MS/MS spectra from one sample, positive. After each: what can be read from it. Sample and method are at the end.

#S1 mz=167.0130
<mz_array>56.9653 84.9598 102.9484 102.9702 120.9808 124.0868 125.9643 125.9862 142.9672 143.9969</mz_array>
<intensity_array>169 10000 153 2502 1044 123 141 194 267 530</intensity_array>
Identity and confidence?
Reads as calcium adduct ion (CaC5H7N2O2+). It comes off at 227 s.

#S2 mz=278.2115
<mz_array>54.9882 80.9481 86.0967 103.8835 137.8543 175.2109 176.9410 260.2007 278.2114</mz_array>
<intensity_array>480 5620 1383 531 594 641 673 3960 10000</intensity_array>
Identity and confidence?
Ion formula probably C17H28NO2+. This scan alone may not settle the call. It comes off at 227 s.

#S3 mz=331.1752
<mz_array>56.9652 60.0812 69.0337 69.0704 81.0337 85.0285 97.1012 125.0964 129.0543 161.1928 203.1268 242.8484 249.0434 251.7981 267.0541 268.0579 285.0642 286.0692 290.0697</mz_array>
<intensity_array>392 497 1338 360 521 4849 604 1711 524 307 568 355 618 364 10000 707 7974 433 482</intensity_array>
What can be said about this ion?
Ion formula probably C16H27O7+. This scan alone may not settle the call. Some main peaks are unassigned, so the spectrum may be mixed. It comes off at 232 s.

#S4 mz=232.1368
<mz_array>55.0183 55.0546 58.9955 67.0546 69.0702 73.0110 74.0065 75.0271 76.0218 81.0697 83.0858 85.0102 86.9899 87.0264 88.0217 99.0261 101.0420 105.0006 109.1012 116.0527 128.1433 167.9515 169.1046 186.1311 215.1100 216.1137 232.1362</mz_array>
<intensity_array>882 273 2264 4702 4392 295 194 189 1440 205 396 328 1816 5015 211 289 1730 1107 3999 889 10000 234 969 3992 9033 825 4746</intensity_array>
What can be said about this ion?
Likely 2-heptyl-1,3-thiazolidine-4-carboxylic acid, CCCCCCCC1NC(C(=O)O)CS1 (C11H21NO2S, [M+H]+). It comes off at 234 s.
Peak assignments: 232.1362 = precursor; 215.1100 = C11H19O2S+; 186.1311 = C10H20NS+; 169.1046 = C10H17S+; 128.1433 = C8H18N+; 116.0527 = C5H10NS+; 109.1012 = C8H13+; 105.0006 = C3H5O2S+; 101.0420 = C5H9S+; 87.0264 = C4H7S+; 86.9899 = C3H3OS+; 76.0218 = C2H6NS+; 69.0702 = C5H9+; 67.0546 = C5H7+; 58.9955 = C2H3S+; 55.0183 = C3H3O+
Possible structures for C11H21NO2S [M+H]+ (probability): 2-heptyl-1,3-thiazolidine-4-carboxylic acid, CCCCCCCC1NC(C(=O)O)CS1 (0.71); 2-heptan-3-yl-1,3-thiazolidine-4-carboxylic acid, CCCCC(CC)C1NC(C(=O)O)CS1 (0.03); something else (0.26)

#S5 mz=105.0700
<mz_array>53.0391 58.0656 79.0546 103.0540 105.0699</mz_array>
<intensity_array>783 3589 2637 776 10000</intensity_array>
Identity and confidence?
Composition C8H9+; not identified further. It comes off at 235 s.

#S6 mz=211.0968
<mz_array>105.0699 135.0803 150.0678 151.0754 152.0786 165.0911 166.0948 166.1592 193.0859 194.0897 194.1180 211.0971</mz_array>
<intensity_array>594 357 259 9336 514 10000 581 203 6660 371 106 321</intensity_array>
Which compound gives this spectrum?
Tentatively 3-(3,5-dimethoxyphenyl)propanoic acid, COc1cc(CCC(=O)O)cc(OC)c1 or a related isomer (C11H14O4, [M+H]+). Likely class: Phenylpropanoic acids. It comes off at 237 s.
Peak assignments: 211.0971 = precursor; 193.0859 = C11H13O3+; 165.0911 = C10H13O2+; 151.0754 = C9H11O2+; 105.0699 = C8H9+
Possible structures for C11H14O4 [M+H]+ (probability): 3-(3,5-dimethoxyphenyl)propanoic acid, COc1cc(CCC(=O)O)cc(OC)c1 (0.38); something else (0.62)

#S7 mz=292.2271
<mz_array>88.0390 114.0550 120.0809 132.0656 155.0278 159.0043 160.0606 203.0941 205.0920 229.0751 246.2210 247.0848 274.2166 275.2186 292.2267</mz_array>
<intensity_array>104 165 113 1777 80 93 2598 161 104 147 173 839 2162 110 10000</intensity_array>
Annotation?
Ion formula probably C18H30NO2+. It comes off at 237 s.

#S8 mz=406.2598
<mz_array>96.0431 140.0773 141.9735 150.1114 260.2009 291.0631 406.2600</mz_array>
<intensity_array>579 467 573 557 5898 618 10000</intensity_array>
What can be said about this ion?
Ion formula probably C23H36NO5+. This scan alone may not settle the call. It comes off at 238 s.
Peak assignments: 406.2600 = precursor; 260.2009 = C17H26NO+

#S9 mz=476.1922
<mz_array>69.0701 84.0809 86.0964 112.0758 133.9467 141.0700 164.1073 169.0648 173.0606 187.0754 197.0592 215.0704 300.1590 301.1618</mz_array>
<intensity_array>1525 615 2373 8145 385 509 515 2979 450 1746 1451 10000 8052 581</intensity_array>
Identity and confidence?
C24H30NO9+; most likely C24H29NO9 as [M+H]+. No structure assigned. It comes off at 239 s.
Peak assignments: 300.1590 = C18H22NO3+; 215.0704 = C13H11O3+; 197.0592 = C13H9O2+; 187.0754 = C12H11O2+; 173.0606 = C11H9O2+; 169.0648 = C12H9O+; 164.1073 = C10H14NO+; 141.0700 = C11H9+; 112.0758 = C6H10NO+; 86.0964 = C5H12N+; 84.0809 = C5H10N+; 69.0701 = C5H9+

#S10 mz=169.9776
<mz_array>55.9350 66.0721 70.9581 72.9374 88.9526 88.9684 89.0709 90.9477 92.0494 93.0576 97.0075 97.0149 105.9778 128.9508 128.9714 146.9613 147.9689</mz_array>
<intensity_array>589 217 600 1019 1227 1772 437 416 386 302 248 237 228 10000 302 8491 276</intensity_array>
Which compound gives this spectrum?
Likely inorganic or metal-containing ion. It comes off at 239 s.

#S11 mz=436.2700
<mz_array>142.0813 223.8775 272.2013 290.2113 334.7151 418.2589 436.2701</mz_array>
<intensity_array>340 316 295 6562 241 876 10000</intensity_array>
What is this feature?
C24H38NO6+; most likely C24H37NO6 as [M+H]+. No structure assigned. It comes off at 241 s.
Peak assignments: 436.2701 = precursor; 418.2589 = C24H36NO5+; 290.2113 = C18H28NO2+; 272.2013 = C18H26NO+

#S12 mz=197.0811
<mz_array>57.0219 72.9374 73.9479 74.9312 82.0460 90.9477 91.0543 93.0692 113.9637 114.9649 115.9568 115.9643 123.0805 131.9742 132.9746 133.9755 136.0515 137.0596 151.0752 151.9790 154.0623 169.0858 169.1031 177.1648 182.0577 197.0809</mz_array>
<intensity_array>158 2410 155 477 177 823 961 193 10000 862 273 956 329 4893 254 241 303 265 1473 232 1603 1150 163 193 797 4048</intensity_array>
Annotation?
C10H13O4+; most likely C10H12O4 as [M+H]+. No structure assigned. Some main peaks are unassigned, so the spectrum may be mixed. It comes off at 242 s.

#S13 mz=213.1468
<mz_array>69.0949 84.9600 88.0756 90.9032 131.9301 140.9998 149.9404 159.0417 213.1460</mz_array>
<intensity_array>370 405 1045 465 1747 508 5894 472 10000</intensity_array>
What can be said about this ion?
Likely inorganic or metal-containing ion. It comes off at 242 s.

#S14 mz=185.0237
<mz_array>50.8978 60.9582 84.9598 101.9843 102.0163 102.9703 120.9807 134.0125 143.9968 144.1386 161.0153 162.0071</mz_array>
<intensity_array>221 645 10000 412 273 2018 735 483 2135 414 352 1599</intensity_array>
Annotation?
Reads as calcium adduct ion (CaC5H9N2O3+). It comes off at 242 s.

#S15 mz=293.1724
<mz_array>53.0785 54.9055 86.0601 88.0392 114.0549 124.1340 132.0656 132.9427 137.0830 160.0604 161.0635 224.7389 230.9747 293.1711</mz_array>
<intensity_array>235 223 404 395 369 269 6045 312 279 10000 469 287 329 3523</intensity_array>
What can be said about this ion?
By mass alone: 160.0604 C6H10NO4+, 132.0656 C5H10NO3+. It comes off at 243 s.

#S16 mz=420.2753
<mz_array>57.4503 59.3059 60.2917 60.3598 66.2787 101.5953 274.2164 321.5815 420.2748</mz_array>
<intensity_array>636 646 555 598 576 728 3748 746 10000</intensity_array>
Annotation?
Composition C24H38NO5+; not identified further. This scan alone may not settle the call. It comes off at 244 s.

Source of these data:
Organism or sample type: Homo sapiens
MS platform: Q Exactive
Sample metadata: sampling clock time: 11:15; method: C18 positive mode Q Exactive; clinical group: sleep deprivation; time: Visit1; extract: methanol-water (4:1); material: blood plasma
Project: ONR Primary - Human-Plasma
Keywords: GNPS, metabolomics, sleep, humans
Accession: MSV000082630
